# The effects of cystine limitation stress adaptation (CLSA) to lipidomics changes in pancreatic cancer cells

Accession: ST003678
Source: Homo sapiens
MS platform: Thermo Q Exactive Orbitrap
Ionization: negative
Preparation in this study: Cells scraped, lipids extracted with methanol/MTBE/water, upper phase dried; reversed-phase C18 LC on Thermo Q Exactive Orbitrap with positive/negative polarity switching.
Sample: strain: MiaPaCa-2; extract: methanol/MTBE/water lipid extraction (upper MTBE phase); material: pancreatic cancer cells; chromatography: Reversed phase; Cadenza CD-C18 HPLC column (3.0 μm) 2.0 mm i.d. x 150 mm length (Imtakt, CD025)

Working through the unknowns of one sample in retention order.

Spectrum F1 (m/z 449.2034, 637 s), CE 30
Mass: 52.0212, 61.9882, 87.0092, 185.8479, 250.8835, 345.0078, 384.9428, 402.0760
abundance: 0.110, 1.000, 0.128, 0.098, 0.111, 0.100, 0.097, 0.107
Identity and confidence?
Ion formula probably C20H33O11-. This ion alone may not settle the call. Much of the strong signal is not assigned to this ion. The spectrum may be mixed.

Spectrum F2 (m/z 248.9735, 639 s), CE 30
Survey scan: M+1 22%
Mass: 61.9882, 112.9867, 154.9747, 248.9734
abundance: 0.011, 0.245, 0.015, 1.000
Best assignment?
Reads as inorganic or metal-containing ion.

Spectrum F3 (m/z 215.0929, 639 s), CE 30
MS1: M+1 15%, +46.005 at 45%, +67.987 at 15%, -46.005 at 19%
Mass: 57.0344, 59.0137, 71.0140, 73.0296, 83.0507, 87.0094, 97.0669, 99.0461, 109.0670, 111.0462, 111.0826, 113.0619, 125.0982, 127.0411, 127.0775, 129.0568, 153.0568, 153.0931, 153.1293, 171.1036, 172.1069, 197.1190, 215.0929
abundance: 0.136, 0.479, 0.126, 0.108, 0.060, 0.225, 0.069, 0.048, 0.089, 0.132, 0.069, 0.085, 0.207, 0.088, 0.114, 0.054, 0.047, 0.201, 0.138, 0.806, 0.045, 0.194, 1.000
ann: C3H5O-, C2H3O2-, C3H3O2-, C3H5O2-, C5H7O-, C3H3O3-, C6H9O-, C5H7O2-, C7H9O-, C6H7O2-, C7H11O-, -, C8H13O-, C6H7O3-, C7H11O2-, C6H9O3-, C8H9O3-, C9H13O2-, -, C9H15O3-, -, -, precursor
Which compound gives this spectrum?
Ion formula probably C10H15O5-. This spectrum alone may not be enough to confirm it.

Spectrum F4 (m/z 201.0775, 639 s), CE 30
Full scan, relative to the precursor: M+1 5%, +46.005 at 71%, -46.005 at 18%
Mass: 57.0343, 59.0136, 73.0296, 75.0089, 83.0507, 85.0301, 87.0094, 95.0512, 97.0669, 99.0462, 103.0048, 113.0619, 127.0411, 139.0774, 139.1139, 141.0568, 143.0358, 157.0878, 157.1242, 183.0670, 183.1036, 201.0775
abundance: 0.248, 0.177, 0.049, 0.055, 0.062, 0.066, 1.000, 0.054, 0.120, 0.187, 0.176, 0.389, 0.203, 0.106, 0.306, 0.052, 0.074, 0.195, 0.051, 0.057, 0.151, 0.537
ann: C3H5O-, C2H3O2-, C3H5O2-, C2H3O3-, C5H7O-, C4H5O2-, C3H3O3-, C6H7O-, C6H9O-, C5H7O2-, -, C6H9O2-, C6H7O3-, C8H11O2-, -, C7H9O3-, C6H7O4-, C8H13O3-, -, C9H11O4-, -, precursor
Best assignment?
Ion formula probably C9H13O5-.

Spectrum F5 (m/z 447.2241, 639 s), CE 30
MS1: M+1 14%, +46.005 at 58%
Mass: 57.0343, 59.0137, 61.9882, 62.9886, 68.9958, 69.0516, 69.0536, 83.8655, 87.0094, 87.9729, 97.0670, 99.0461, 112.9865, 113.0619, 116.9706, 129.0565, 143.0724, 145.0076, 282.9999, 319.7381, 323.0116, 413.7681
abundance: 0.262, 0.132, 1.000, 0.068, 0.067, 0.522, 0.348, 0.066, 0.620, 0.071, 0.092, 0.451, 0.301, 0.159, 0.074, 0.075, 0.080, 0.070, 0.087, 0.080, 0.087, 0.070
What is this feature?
Ion formula probably C21H35O10-. A better scan would help confirm this. Much of the strong signal is not assigned to this ion.

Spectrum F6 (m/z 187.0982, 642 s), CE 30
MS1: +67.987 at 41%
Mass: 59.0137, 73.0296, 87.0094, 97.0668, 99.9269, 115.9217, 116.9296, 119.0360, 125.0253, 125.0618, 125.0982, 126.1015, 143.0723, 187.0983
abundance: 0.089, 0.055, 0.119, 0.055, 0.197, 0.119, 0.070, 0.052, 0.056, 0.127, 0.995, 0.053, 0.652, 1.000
ann: C2H3O2-, C3H5O2-, C3H3O3-, C6H9O-, -, -, -, C4H7O4-, C6H5O3-, C7H9O2-, C8H13O-, -, C7H11O3-, precursor
Annotation?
Ion formula probably C9H15O4-. This spectrum alone may not be enough to confirm it.

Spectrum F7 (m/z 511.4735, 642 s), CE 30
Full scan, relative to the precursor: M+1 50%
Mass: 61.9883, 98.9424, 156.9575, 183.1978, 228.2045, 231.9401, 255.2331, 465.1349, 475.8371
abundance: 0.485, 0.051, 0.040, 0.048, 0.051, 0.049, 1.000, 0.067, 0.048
ann: -, -, -, -, -, -, C16H31O2-, -, -
What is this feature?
Ion formula probably C32H63O4-.

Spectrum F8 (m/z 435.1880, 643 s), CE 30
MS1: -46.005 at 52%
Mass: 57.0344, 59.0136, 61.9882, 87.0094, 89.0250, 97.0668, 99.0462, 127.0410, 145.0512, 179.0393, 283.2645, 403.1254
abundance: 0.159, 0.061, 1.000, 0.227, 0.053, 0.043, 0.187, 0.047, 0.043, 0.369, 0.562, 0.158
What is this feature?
Ion formula probably C19H31O11-. This ion alone may not settle the call. Much of the strong signal is not assigned to this ion.

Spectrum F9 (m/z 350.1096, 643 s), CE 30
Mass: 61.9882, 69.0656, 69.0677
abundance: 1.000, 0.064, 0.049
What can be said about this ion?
Ranked ion formulas (unconfirmed): C13H20NO10- 0.73.

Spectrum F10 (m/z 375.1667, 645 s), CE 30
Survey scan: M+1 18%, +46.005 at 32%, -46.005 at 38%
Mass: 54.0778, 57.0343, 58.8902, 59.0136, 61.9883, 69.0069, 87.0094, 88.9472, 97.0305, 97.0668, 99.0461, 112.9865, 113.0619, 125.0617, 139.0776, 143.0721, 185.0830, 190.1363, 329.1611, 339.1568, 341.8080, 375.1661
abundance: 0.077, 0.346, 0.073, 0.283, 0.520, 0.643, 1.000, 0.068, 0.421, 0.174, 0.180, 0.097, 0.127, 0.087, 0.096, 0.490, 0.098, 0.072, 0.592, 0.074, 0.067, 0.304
ann: -, C3H5O-, -, C2H3O2-, -, -, C3H3O3-, -, C5H5O2-, C6H9O-, C5H7O2-, -, C6H9O2-, C7H9O2-, -, C7H11O3-, C9H13O4-, -, C16H25O7-, -, -, precursor
Annotation?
Ion formula probably C17H27O9-. A better scan would help confirm this.

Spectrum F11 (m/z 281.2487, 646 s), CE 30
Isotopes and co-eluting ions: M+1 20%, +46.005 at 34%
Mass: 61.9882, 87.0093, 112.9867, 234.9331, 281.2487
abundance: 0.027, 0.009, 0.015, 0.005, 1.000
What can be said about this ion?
The ion is C18H33O2-.

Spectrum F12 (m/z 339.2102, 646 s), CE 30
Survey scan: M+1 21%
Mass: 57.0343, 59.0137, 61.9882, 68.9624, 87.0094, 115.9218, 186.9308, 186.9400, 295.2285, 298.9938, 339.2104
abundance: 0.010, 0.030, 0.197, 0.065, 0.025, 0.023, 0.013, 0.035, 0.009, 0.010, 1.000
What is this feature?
Low-mass fragments fit 87.0094 C3H3O3-, 59.0137 C2H3O2-.

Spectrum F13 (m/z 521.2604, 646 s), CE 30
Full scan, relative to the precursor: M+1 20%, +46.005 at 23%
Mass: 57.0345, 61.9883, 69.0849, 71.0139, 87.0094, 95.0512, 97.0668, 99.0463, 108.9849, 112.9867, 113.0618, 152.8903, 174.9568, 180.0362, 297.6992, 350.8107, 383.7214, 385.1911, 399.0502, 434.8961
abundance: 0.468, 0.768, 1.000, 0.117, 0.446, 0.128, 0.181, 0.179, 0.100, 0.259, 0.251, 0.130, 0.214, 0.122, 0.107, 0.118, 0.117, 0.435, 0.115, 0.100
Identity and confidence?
Low-mass fragments fit 97.0668 C6H9O-, 87.0094 C3H3O3-, 71.0139 C3H3O2-, 57.0345 C3H5O-.

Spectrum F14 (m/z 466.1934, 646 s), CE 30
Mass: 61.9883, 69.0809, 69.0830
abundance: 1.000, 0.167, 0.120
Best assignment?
Ranked ion formulas (unconfirmed): C23H33ClN3O3S- 0.15.

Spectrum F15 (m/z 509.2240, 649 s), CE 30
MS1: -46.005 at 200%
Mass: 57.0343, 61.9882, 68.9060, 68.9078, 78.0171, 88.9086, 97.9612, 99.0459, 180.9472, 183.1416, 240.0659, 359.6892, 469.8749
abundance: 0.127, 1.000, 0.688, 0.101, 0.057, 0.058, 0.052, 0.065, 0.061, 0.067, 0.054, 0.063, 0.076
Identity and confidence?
Low-mass fragments fit 99.0459 C5H7O2-, 57.0343 C3H5O-.
